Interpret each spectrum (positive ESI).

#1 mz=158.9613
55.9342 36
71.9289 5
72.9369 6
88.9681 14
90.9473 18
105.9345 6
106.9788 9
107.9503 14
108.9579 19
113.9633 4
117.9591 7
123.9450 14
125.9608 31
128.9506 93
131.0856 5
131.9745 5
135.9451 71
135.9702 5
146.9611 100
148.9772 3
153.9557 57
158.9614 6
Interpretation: Reads as inorganic or metal-containing ion. Estimated probability 0.80. Eluted at 981 s.

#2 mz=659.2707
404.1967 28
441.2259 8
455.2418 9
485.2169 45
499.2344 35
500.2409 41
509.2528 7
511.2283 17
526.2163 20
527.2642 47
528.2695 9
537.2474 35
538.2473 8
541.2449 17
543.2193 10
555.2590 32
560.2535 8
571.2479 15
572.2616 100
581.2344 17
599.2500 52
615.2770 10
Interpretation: C35H39N4O9+; most likely C35H38N4O9 as [M+H]+. No structure assigned. Estimated probability 0.75. Eluted at 994 s.
Assigned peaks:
  599.2500: C33H35N4O7+ (C2H4O2 lost)
  581.2344: C30H35N3O9+•
  543.2193: C27H33N3O9+•
  526.2163: C27H32N3O8+
  511.2283: C27H33N3O7+•
  500.2409: C31H34NO5+
  404.1967: C24H26N3O3+

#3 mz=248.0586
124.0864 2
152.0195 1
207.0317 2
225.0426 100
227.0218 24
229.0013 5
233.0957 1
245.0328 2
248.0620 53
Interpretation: Reads as siloxane background ion. Estimated probability 0.95. Eluted at 1044 s.

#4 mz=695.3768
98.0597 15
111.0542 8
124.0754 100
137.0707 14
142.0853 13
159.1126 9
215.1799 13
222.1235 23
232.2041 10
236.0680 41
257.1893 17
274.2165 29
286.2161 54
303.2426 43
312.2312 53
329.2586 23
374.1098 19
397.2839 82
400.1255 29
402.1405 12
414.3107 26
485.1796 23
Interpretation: By mass alone: 159.1126 C7H15N2O2+, 137.0707 C7H9N2O+, 124.0754 C7H10NO+, 98.0597 C5H8NO+. No formula scored well. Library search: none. Eluted at 1034 s.

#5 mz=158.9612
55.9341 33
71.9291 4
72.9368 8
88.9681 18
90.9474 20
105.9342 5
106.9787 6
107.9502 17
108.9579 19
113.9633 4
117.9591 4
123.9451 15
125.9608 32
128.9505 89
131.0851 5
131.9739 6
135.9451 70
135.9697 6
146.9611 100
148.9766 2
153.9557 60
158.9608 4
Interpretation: Reads as inorganic or metal-containing ion. Estimated probability 0.80. Eluted at 990 s.

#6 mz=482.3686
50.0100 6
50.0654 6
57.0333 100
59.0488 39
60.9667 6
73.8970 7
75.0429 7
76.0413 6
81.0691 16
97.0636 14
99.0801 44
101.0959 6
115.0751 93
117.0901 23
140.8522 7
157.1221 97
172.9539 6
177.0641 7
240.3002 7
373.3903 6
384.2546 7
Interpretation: C24H52NO8+; most likely C24H48O8 as [M+NH4]+. No structure assigned. Class: Organooxygen compounds. Estimated probability 0.88. Eluted at 998 s.
Assigned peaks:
  157.1221: C9H17O2+
  117.0901: C6H13O2+
  115.0751: C6H11O2+
  101.0959: C6H13O+
  99.0801: C6H11O+
  81.0691: C6H9+
  75.0429: C3H7O2+
  59.0488: C3H7O+
  57.0333: C3H5O+
Structure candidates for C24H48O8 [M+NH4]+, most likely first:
  C=CCOCC(C)OCC(C)OCC(C)OCC(C)OCC(C)OCC(C)OCC(C)O (in silico), p=22%
  not listed, p=78%

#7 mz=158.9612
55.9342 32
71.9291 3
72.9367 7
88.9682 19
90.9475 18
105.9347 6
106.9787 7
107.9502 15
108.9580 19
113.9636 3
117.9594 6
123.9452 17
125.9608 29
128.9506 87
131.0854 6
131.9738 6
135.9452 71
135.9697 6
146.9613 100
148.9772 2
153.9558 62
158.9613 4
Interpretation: Reads as inorganic or metal-containing ion. Estimated probability 0.80. Eluted at 970 s.

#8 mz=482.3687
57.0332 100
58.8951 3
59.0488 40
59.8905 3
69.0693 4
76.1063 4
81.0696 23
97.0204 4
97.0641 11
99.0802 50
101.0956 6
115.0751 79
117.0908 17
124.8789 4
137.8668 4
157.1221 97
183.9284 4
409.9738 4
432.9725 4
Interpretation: C24H52NO8+; most likely C24H48O8 as [M+NH4]+. No structure assigned. Estimated probability 0.89. Eluted at 1006 s.
Assigned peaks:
  157.1221: C9H17O2+
  117.0908: C6H13O2+
  115.0751: C6H11O2+
  101.0956: C6H13O+
  99.0802: C6H11O+
  97.0641: C6H9O+
  81.0696: C6H9+
  59.0488: C3H7O+
  57.0332: C3H5O+
Structure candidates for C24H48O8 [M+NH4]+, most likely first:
  C=CCOCC(C)OCC(C)OCC(C)OCC(C)OCC(C)OCC(C)OCC(C)O (in silico), p=22%
  not listed, p=78%

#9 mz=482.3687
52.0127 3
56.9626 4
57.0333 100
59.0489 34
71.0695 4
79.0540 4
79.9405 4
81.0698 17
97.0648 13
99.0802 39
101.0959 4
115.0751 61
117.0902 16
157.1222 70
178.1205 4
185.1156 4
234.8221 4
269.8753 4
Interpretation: C24H52NO8+; most likely C24H48O8 as [M+NH4]+. No structure assigned. Class: Organooxygen compounds. Estimated probability 0.88. Eluted at 1007 s.
Assigned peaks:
  157.1222: C9H17O2+
  117.0902: C6H13O2+
  115.0751: C6H11O2+
  99.0802: C6H11O+
  97.0648: C6H9O+
  81.0698: C6H9+
  79.0540: C6H7+
  59.0489: C3H7O+
  57.0333: C3H5O+
Structure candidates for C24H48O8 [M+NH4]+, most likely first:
  C=CCOCC(C)OCC(C)OCC(C)OCC(C)OCC(C)OCC(C)OCC(C)O (in silico), p=22%
  not listed, p=78%

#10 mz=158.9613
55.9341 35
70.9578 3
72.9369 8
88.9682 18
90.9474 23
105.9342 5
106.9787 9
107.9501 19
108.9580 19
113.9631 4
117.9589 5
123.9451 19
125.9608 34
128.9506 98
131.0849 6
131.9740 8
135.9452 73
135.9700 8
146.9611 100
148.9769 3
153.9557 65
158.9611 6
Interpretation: Reads as inorganic or metal-containing ion. Estimated probability 0.80. Eluted at 959 s.

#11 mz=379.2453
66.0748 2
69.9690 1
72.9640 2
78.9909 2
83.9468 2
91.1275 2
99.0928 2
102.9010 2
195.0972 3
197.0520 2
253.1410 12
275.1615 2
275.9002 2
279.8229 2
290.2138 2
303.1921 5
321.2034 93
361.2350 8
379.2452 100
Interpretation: C20H36NaO5+; most likely C20H36O5 as [M+Na]+. No structure assigned. Estimated probability 0.78. Eluted at 1021 s.
Assigned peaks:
  379.2452: precursor
  361.2350: C20H34NaO4+ (H2O lost)
  321.2034: C17H30NaO4+ (C3H6O lost)
  303.1921: C17H28NaO3+ (C3H8O2 lost)
  253.1410: C12H22NaO4+

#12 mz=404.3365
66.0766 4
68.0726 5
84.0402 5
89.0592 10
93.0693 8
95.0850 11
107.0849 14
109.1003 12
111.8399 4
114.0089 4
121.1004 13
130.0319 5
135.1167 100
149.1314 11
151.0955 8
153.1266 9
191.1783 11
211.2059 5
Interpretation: C22H46NO5+; most likely C22H42O5 as [M+NH4]+. No structure assigned. Estimated probability 0.72. Eluted at 989 s.
Assigned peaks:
  211.2059: C14H27O+
  191.1783: C14H23+
  153.1266: C10H17O+
  151.0955: C6H15O4+
  149.1314: C11H17+
  135.1167: C10H15+
  121.1004: C9H13+
  109.1003: C8H13+
  107.0849: C8H11+
  95.0850: C7H11+
  93.0693: C7H9+

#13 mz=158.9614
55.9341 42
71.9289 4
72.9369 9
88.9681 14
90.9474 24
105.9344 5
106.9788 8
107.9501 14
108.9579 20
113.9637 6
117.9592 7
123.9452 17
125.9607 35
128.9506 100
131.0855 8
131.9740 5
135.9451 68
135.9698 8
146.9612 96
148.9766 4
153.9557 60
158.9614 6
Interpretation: Reads as inorganic or metal-containing ion. Estimated probability 0.80. Eluted at 1018 s.

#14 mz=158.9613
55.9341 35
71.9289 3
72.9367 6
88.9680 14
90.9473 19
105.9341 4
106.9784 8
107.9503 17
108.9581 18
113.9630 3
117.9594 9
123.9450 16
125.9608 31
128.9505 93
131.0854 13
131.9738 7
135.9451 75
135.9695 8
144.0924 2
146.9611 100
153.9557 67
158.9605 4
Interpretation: Reads as inorganic or metal-containing ion. Estimated probability 0.80. Eluted at 1054 s.

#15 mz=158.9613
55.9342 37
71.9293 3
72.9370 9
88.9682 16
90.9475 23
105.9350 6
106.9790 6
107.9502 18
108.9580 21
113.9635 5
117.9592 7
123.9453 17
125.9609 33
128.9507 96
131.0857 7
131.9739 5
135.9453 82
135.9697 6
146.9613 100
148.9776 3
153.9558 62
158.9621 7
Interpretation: Reads as inorganic or metal-containing ion. Estimated probability 0.80. Eluted at 1027 s.

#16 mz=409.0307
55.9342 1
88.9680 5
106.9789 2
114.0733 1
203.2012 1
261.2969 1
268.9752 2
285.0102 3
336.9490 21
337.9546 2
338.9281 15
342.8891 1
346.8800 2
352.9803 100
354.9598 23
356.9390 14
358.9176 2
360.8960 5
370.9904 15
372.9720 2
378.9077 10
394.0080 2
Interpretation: Reads as inorganic or metal-containing ion. Estimated probability 0.80. Eluted at 1043 s.

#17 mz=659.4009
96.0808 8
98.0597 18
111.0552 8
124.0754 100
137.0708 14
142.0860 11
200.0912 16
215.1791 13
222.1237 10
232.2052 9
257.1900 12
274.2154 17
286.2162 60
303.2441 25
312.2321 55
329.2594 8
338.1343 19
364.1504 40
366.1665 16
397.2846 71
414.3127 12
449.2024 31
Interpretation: By mass alone: 142.0860 C7H12NO2+, 137.0708 C7H9N2O+, 124.0754 C7H10NO+, 111.0552 C5H7N2O+, 98.0597 C5H8NO+, 96.0808 C6H10N+. Candidate ion formulas, none certain: C35H55N4O8+ 0.18. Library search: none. Eluted at 1038 s.

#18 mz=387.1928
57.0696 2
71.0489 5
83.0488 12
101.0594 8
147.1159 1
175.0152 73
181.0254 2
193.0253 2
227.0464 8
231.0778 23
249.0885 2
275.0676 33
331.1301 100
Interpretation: Losses from the precursor: C4H8 to 331.1301. Candidate ion formulas, none certain: C19H32O6P+ 0.55; C24H28NaO3+ 0.09. If right, neutral C19H31O6P, [M+H]+. If C19H32O6P+: peaks explained: 331.1301 C15H24O6P+, 275.0676 C11H16O6P+, 231.0778 C10H16O4P+, 227.0464 C10H12O4P+, 175.0152 C6H8O4P+, 101.0594 C5H9O2+, 83.0488 C5H7O+, 71.0489 C4H7O+. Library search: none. Eluted at 965 s.

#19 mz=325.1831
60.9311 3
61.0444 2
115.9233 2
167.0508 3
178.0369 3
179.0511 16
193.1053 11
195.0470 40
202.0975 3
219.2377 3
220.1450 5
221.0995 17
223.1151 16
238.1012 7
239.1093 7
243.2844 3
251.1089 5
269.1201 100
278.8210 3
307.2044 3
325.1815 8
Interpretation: Losses from the precursor: C4H8 to 269.1201. Candidate ion formulas, none certain: C18H29O3S+ 0.35. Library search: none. Eluted at 923 s.

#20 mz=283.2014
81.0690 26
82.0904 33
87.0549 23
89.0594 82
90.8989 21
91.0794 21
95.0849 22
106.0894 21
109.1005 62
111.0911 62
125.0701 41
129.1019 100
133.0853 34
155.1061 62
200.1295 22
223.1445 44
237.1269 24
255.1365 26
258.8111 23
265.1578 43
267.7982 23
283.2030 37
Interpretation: Best ion formula, uncertain: C15H27N2O3+. Estimated probability 0.53. Eluted at 902 s.
Assigned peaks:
  283.2030: precursor
  223.1445: C12H19N2O2+ (C3H8O lost)
  200.1295: C13H16N2+•
  155.1061: C9H15O2+
  129.1019: C6H13N2O+
  125.0701: C6H9N2O+
  111.0911: C6H11N2+
  109.1005: C8H13+
  95.0849: C7H11+
  87.0549: C3H7N2O+
  81.0690: C6H9+

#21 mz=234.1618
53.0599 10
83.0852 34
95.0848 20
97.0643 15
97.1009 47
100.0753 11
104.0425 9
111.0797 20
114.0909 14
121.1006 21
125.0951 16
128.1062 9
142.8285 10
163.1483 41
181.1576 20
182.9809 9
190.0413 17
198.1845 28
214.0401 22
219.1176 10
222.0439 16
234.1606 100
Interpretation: [M+H]+ of C12H24ClNO; a weak lead is 12-chlorododecanamide, NC(=O)CCCCCCCCCCCCl or something close to it. Estimated probability 0.60. Eluted at 1007 s.
Assigned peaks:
  234.1606: precursor
  198.1845: C12H24NO+ (HCl lost)
  128.1062: C7H14NO+
  125.0951: C8H13O+
  121.1006: C9H13+
  114.0909: C6H12NO+
  111.0797: C7H11O+
  100.0753: C5H10NO+
  97.1009: C7H13+
  97.0643: C6H9O+
  95.0848: C7H11+
  83.0852: C6H11+
Structure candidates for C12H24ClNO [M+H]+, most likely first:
  12-chlorododecanamide, NC(=O)CCCCCCCCCCCCl, p=60%
  not listed, p=40%

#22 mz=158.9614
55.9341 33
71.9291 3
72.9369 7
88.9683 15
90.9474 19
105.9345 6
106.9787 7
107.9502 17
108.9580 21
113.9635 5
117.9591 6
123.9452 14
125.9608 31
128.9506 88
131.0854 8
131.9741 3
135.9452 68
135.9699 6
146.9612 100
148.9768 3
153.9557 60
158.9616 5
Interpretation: Reads as inorganic or metal-containing ion. Estimated probability 0.80. Eluted at 898 s.

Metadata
Source given for the study: environmental samples
MS platform: Q Exactive
Preparation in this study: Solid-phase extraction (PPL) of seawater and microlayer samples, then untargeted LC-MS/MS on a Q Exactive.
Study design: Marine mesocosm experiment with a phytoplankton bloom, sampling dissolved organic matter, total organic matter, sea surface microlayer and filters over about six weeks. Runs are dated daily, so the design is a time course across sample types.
Extract: solid-phase extraction (PPL)
Setting: seaspray mesocosm
Material: sea surface microlayer
Data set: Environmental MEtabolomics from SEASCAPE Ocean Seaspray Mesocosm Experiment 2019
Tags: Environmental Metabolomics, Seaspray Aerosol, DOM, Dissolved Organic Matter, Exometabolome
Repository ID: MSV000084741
